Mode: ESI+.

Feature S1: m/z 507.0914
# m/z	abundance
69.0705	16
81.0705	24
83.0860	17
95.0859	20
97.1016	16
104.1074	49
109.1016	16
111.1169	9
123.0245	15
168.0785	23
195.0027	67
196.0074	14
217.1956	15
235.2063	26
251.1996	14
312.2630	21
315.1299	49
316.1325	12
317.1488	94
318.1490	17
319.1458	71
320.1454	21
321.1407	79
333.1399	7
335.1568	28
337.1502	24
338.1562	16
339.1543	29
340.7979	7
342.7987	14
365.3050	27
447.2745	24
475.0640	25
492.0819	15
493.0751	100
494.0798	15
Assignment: Fragments with one fitting formula: 111.1169 C8H15+, 109.1016 C8H13+, 104.1074 C5H14NO+, 97.1016 C7H13+, 95.0859 C7H11+, 83.0860 C6H11+, 81.0705 C6H9+, 69.0705 C5H9+. Commonly read as 104.1074 (choline), though other structures fit. tR 28.3 min.

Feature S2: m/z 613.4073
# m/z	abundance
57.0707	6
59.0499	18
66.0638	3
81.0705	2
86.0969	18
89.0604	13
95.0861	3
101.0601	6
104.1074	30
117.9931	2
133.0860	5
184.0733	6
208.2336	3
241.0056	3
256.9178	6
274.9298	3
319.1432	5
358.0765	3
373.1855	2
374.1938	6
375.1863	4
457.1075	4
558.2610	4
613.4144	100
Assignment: Fragments with one fitting formula: 133.0860 C6H13O3+, 104.1074 C5H14NO+, 101.0601 C5H9O2+, 95.0861 C7H11+, 89.0604 C4H9O2+, 86.0969 C5H12N+, 81.0705 C6H9+, 59.0499 C3H7O+. Commonly read as 133.0860 (polyethylene glycol unit), 104.1074 (choline), 89.0604 (polyethylene glycol unit), though other structures fit. tR 28.3 min.

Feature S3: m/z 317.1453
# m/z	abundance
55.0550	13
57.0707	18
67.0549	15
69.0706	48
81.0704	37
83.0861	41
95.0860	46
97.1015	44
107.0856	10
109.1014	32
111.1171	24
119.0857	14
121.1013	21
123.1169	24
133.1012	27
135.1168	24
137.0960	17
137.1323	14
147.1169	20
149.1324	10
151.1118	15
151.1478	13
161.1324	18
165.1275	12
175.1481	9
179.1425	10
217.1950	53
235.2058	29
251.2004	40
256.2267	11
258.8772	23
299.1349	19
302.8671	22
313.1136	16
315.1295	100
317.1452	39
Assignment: Mass differences fit H2O to 299.1349. Fragments with one fitting formula: 161.1324 C12H17+, 151.1478 C11H19+, 149.1324 C11H17+, 147.1169 C11H15+, 137.1323 C10H17+, 135.1168 C10H15+, 133.1012 C10H13+, 123.1169 C9H15+, 111.1171 C8H15+, 109.1014 C8H13+, 107.0856 C8H11+, 97.1015 C7H13+, 95.0860 C7H11+, 83.0861 C6H11+, 81.0704 C6H9+, 69.0706 C5H9+, 67.0549 C5H7+, 57.0707 C4H9+, 55.0550 C4H7+. tR 28.3 min.

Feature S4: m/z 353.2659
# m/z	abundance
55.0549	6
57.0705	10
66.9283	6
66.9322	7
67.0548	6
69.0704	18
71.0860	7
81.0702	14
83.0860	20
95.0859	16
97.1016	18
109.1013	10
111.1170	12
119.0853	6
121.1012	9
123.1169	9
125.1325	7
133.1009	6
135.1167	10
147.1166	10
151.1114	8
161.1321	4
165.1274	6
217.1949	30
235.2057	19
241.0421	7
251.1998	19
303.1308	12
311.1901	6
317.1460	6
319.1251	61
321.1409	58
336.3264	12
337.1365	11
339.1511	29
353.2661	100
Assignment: Fragments with one fitting formula: 147.1166 C11H15+, 135.1167 C10H15+, 133.1009 C10H13+, 125.1325 C9H17+, 123.1169 C9H15+, 121.1012 C9H13+, 119.0853 C9H11+, 111.1170 C8H15+, 109.1013 C8H13+, 97.1016 C7H13+, 95.0859 C7H11+, 83.0860 C6H11+, 81.0702 C6H9+, 71.0860 C5H11+, 69.0704 C5H9+, 67.0548 C5H7+, 57.0705 C4H9+, 55.0549 C4H7+. tR 28.3 min.

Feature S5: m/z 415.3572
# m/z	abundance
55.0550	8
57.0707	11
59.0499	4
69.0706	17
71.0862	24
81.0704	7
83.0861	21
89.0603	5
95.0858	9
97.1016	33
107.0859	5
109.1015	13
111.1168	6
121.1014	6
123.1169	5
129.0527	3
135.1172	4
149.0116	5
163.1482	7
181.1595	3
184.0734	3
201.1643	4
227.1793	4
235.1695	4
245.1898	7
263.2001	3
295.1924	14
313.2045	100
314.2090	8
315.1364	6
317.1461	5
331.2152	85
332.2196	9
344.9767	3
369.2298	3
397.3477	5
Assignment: Best ion formula, uncertain: C28H47O2+. Much of the strong signal is not assigned to this ion. tR 28.3 min.

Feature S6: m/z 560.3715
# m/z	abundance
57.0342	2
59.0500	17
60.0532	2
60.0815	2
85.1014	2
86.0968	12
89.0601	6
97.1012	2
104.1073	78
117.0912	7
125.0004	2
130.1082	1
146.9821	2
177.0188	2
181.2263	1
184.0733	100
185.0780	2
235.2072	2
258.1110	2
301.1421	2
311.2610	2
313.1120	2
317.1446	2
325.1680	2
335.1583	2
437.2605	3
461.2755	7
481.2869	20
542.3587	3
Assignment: Ion C29H55NO7P+, likely [M+H]+ of C29H54NO7P; structure open. tR 28.3 min.
Peaks:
  59.0500 C3H7O+
  86.0968 C5H12N+
  104.1073 C5H14NO+
  117.0912 C6H13O2+
  184.0733 C5H15NO4P+

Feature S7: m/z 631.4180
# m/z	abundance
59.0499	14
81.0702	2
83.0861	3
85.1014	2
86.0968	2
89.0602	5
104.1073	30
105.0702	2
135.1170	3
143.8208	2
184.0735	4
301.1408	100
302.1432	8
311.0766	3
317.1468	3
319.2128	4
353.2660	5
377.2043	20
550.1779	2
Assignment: Fragments with one fitting formula: 104.1073 C5H14NO+, 59.0499 C3H7O+. Commonly read as 104.1073 (choline), though other structures fit. tR 28.4 min.

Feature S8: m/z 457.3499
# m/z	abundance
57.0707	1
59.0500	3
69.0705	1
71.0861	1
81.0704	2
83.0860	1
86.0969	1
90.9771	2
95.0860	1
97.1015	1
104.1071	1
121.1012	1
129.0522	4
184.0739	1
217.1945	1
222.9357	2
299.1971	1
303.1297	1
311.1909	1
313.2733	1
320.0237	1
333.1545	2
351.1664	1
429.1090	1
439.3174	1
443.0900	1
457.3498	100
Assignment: Fragments with one fitting formula: 121.1012 C9H13+, 104.1071 C5H14NO+, 97.1015 C7H13+, 95.0860 C7H11+, 86.0969 C5H12N+, 83.0860 C6H11+, 81.0704 C6H9+, 71.0861 C5H11+, 69.0705 C5H9+, 57.0707 C4H9+. Commonly read as 104.1071 (choline), though other structures fit. tR 28.4 min.

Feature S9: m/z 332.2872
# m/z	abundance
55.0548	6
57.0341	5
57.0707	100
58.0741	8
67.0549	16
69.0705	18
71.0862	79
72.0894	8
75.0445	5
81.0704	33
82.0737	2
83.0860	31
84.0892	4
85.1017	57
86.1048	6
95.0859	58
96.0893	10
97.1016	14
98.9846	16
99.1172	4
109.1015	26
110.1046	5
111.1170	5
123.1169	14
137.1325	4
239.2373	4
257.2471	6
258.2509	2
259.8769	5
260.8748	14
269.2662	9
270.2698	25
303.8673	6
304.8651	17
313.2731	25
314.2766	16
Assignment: Mass differences fit H2O to 314.2766. Fragments with one fitting formula: 123.1169 C9H15+, 109.1015 C8H13+, 97.1016 C7H13+, 95.0859 C7H11+, 85.1017 C6H13+, 83.0860 C6H11+, 81.0704 C6H9+, 71.0862 C5H11+, 69.0705 C5H9+, 67.0549 C5H7+, 57.0707 C4H9+, 57.0341 C3H5O+, 55.0548 C4H7+. tR 28.4 min.

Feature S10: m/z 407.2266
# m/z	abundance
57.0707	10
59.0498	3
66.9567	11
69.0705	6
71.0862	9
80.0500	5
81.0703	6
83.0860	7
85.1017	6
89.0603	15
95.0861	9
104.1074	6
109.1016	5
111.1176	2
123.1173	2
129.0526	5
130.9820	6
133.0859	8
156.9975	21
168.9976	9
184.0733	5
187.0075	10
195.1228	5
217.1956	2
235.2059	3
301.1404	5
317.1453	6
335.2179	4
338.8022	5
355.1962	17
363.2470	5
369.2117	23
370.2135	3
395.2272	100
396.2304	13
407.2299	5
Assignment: Fragments with one fitting formula: 109.1016 C8H13+, 104.1074 C5H14NO+, 95.0861 C7H11+, 89.0603 C4H9O2+, 85.1017 C6H13+, 83.0860 C6H11+, 81.0703 C6H9+, 71.0862 C5H11+, 69.0705 C5H9+. Commonly read as 89.0603 (polyethylene glycol unit), though other structures fit. tR 28.4 min.

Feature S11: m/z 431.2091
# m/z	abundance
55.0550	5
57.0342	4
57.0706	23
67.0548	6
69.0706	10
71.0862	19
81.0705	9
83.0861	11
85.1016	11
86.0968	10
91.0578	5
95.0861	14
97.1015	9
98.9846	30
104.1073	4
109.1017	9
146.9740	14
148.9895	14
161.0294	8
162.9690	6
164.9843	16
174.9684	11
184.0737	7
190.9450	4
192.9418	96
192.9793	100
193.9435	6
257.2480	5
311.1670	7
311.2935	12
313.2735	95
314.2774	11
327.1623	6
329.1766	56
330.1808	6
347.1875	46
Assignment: Fragments with one fitting formula: 109.1017 C8H13+, 97.1015 C7H13+, 95.0861 C7H11+, 86.0968 C5H12N+, 85.1016 C6H13+, 83.0861 C6H11+, 81.0705 C6H9+, 71.0862 C5H11+, 69.0706 C5H9+, 67.0548 C5H7+, 57.0706 C4H9+, 55.0550 C4H7+. tR 28.4 min.

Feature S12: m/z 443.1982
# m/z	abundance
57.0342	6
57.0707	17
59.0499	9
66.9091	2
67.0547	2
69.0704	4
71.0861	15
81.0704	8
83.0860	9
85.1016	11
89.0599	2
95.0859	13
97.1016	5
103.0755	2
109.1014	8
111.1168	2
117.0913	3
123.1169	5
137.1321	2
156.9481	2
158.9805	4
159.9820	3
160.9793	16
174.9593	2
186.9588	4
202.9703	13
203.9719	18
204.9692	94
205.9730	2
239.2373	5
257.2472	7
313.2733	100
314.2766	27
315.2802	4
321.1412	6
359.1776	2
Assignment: Fragments with one fitting formula: 109.1014 C8H13+, 97.1016 C7H13+, 95.0859 C7H11+, 85.1016 C6H13+, 83.0860 C6H11+, 81.0704 C6H9+, 71.0861 C5H11+, 59.0499 C3H7O+, 57.0707 C4H9+, 57.0342 C3H5O+. tR 28.4 min.

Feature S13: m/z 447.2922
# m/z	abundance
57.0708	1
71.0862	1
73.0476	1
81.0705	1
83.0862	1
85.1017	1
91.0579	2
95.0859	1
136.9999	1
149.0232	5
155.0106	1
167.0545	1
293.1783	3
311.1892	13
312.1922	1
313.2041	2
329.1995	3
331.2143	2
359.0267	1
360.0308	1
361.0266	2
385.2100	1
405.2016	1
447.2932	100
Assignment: Ion formula C21H44NaO8+; adduct and structure open. Another ion of the same compound would help confirm this. tR 28.4 min.

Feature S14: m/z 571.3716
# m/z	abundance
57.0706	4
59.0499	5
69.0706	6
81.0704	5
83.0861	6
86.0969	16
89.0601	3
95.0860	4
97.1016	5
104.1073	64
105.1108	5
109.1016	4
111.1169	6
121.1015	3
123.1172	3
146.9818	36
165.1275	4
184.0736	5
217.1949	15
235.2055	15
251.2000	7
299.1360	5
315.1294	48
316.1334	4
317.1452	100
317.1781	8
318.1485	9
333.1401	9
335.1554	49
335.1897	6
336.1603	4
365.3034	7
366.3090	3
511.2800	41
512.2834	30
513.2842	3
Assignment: Fragments with one fitting formula: 111.1169 C8H15+, 104.1073 C5H14NO+, 97.1016 C7H13+, 86.0969 C5H12N+, 83.0861 C6H11+, 69.0706 C5H9+. Commonly read as 104.1073 (choline), though other structures fit. tR 28.4 min.

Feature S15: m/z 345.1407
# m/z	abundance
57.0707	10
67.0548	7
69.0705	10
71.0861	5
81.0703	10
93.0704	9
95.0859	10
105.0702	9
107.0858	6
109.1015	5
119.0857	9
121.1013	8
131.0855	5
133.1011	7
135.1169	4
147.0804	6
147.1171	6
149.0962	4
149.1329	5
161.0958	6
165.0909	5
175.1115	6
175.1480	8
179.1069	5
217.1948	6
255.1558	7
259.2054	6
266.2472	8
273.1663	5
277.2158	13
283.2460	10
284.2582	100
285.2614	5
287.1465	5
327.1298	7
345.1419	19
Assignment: Fragments with one fitting formula: 147.1171 C11H15+, 133.1011 C10H13+, 121.1013 C9H13+, 119.0857 C9H11+, 109.1015 C8H13+, 107.0858 C8H11+, 105.0702 C8H9+, 95.0859 C7H11+, 93.0704 C7H9+, 81.0703 C6H9+, 69.0705 C5H9+, 67.0548 C5H7+, 57.0707 C4H9+. tR 28.4 min.

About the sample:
Source: Bathymodiolus azoricus
Acquired on: Q Exactive
Preparation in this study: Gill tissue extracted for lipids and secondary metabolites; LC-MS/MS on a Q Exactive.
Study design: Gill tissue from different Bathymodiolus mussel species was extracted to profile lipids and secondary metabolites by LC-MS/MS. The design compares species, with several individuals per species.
Material: gill tissue
Study: Bathymodiolus comp
